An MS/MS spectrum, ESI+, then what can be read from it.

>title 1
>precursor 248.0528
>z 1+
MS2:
83.0112[4] [C2H4NaO2+ (loss of C8H7NO3)]
84.0809[4]
84.9598[11]
91.0544[2] [C7H7+ (loss of C3H4NNaO5)]
102.9705[2]
107.0493[4] [C7H7O+ (loss of C3H4NNaO4)]
112.1121[10]
119.0493[7] [C8H7O+ (loss of C2H4NNaO4)]
124.0869[3]
129.1385[7]
147.0441[36] [C9H7O2+ (loss of CH4NNaO3)]
148.0474[4]
155.1180[3]
160.0370[41] [C7H7NNaO2+ (loss of C3H4O3)]
161.0407[3]
179.0478[1]
187.0240[10] [C8H6NNaO3+•]
188.0311[4] [C8H7NNaO3+ (loss of C2H4O2)]
204.1021[3]
206.1184[2]
216.0269[6] [C9H7NNaO4+ (loss of CH4O)]
248.0528[100] [C10H11NNaO5+ (precursor)]
Assignment: Best ion formula, uncertain: C10H11NNaO5+. RT 1.9 min.

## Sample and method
Source: Zea mays with Bacillus subtilis
Acquired on: Q-Exactive
Preparation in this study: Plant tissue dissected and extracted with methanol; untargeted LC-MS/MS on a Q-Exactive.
Run details: treatment: Bacillus subtilis inoculation; material: corn plant tissue; extract: methanol
Project: Corn-Bacillus Interaction V
